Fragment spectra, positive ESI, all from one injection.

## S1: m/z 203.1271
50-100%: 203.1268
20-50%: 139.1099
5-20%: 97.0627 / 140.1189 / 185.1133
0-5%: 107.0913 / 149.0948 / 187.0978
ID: C10H19O4+; most likely C10H18O4 as [M+H]+. No structure assigned. It comes off at 211 s.

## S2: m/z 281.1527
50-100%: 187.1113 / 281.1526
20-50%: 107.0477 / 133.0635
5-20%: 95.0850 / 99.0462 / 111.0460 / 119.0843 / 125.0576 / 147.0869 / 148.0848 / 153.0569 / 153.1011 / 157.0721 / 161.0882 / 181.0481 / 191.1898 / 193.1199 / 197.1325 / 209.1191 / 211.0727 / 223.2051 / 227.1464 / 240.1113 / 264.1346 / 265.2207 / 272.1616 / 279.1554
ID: Best ion formula, uncertain: C19H21O2+. It comes off at 208 s.

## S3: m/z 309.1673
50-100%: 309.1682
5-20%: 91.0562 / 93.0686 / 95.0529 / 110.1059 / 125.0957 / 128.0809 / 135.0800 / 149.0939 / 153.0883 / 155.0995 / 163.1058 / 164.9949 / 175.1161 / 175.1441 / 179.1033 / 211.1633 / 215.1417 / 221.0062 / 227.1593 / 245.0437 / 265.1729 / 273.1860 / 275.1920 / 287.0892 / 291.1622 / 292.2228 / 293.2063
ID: Best ion formula, uncertain: C17H25O5+. This spectrum alone may not be enough to confirm it. It comes off at 214 s.

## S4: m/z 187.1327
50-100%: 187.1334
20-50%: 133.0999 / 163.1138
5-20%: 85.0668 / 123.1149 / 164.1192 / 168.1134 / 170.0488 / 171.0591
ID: Ion formula C10H19O3+; adduct and structure open. A better scan would help confirm this. It comes off at 214 s.

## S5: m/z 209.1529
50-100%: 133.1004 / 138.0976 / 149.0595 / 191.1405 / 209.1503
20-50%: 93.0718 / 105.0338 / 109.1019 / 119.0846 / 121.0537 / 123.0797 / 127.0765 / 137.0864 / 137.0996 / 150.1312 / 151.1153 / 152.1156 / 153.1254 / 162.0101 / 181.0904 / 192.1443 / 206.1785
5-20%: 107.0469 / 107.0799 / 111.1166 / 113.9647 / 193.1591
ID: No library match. No confident formula. By mass alone: 127.0765 C7H11O2+, 111.1166 C8H15+, 109.1019 C8H13+. It comes off at 215 s.

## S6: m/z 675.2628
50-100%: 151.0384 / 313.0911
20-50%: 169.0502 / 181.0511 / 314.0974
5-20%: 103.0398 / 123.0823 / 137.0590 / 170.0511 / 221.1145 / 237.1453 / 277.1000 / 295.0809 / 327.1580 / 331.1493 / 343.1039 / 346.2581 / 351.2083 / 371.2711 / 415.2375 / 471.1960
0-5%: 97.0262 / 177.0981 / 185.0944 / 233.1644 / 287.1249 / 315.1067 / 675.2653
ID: Tentatively COc1cc(CC(CO)C(CO)Cc2ccc(OC3OC(COC(=O)c4ccc(O)c(OC)c4)C(O)C(O)C3O)c(OC)c2)ccc1O or a related isomer (C34H42O14, [M+H]+). Class: Lignan glycosides. It comes off at 211 s.
Assigned peaks: 675.2653 precursor | 371.2711 C28H35+ | 351.2083 C27H27+ | 343.1039 C15H19O9+ | 331.1493 C26H19+ | 327.1580 C20H23O4+ | 315.1067 C14H19O8+ | 313.0911 C14H17O8+ | 295.0809 C14H15O7+ | 277.1000 C22H13+ | 185.0944 C13H13O+ | 169.0502 C8H9O4+ | 151.0384 C8H7O3+ | 137.0590 C8H9O2+ | 103.0398 C4H7O3+
Possible structures for C34H42O14 [M+H]+ (probability): COc1cc(CC(CO)C(CO)Cc2ccc(OC3OC(COC(=O)c4ccc(O)c(OC)c4)C(O)C(O)C3O)c(OC)c2)ccc1O: 0.44 | none of these: 0.56

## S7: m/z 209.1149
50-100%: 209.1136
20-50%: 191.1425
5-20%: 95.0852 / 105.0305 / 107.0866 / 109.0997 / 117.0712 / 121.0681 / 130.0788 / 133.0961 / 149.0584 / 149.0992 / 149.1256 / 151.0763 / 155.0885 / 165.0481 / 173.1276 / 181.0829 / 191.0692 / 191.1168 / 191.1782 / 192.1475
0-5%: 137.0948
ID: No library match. No confident formula. Losses from the precursor: C2H4 to 181.0829. By mass alone: 95.0852 C7H11+. It comes off at 214 s.

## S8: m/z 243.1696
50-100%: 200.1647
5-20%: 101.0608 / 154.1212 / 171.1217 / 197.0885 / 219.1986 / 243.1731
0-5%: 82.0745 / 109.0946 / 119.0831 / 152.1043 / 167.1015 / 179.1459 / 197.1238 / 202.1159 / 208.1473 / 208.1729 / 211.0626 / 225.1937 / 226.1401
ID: Best ion formula, uncertain: C12H23N2O3+. A better scan would help confirm this. It comes off at 214 s.
Assigned peaks: 243.1731 precursor | 200.1647 C11H22NO2+ loss of HNCO | 154.1212 C9H16NO+ loss of C3H7NO2 | 101.0608 C5H9O2+

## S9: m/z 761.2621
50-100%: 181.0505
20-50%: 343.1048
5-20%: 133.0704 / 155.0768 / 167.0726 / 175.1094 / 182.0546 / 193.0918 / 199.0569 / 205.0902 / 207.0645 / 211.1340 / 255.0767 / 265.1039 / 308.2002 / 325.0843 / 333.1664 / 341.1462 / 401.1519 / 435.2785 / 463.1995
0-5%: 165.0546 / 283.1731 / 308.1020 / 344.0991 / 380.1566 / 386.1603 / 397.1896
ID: Best ion formula, uncertain: C37H45O17+. A better scan would help confirm this. It comes off at 216 s.
Assigned peaks: 401.1519 C29H21O2+ | 343.1048 C15H19O9+ | 341.1462 C13H25O10+ | 325.0843 C22H13O3+ | 283.1731 C12H27O7+ | 211.1340 C12H19O3+ | 207.0645 C11H11O4+ | 181.0505 C9H9O4+ | 165.0546 C9H9O3+

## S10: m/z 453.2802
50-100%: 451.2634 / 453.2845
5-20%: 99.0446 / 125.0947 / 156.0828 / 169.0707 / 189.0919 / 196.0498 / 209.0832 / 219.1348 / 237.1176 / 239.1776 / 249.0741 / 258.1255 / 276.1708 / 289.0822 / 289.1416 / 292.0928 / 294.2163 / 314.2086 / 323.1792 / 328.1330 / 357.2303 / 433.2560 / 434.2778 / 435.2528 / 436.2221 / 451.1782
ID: Best ion formula, uncertain: C25H41O7+. A better scan would help confirm this. It comes off at 210 s.

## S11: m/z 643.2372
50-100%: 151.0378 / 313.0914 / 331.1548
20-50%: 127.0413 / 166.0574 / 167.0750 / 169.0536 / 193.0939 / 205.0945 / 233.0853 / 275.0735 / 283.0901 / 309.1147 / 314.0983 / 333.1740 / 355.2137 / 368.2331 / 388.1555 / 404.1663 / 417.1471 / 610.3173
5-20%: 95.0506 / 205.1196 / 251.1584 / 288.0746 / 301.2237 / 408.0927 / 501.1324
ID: Best ion formula, uncertain: C33H39O13+. A better scan would help confirm this. It comes off at 212 s.

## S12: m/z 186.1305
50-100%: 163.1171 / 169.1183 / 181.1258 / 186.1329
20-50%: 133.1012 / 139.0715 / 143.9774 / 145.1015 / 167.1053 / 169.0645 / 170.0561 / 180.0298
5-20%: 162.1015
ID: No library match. No confident formula. It comes off at 213 s.

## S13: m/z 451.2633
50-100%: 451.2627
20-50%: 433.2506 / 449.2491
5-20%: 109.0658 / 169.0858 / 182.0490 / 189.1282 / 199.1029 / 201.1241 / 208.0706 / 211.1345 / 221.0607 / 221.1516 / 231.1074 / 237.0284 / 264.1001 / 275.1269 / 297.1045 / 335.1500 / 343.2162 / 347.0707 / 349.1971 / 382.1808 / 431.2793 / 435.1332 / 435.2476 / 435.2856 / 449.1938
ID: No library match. Tentative formulas, best first: C24H39N2O4S+ 0.08. By mass alone: 109.0658 C7H9O+. It comes off at 215 s.

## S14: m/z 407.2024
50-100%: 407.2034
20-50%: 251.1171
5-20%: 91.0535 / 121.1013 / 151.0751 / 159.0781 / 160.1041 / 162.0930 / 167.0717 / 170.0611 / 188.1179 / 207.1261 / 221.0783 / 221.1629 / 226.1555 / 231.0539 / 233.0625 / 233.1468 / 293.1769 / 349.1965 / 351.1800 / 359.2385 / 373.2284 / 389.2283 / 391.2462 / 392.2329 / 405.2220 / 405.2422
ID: Best ion formula, uncertain: C22H31O7+. A better scan would help confirm this. It comes off at 213 s.

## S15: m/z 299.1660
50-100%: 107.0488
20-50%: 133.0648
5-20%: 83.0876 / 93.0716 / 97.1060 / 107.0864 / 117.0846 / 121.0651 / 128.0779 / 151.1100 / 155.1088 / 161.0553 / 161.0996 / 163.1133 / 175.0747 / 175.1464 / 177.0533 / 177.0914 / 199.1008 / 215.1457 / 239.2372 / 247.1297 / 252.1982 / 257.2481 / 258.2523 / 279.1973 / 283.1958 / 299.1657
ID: Best ion formula, uncertain: C19H23O3+. A better scan would help confirm this. It comes off at 209 s.
Assigned peaks: 299.1657 precursor | 177.0914 C11H13O2+ | 177.0533 C10H9O3+ | 175.0747 C11H11O2+ | 133.0648 C9H9O+ | 121.0651 C8H9O+ | 107.0864 C8H11+ | 107.0488 C7H7O+

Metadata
Source: Homo sapiens
Acquired on: maXis
Preparation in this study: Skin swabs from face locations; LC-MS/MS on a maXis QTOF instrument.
Time: day 1, 8 hours after first use
Treatment: Colgate facial cleanser
Material: facial skin swab
Project: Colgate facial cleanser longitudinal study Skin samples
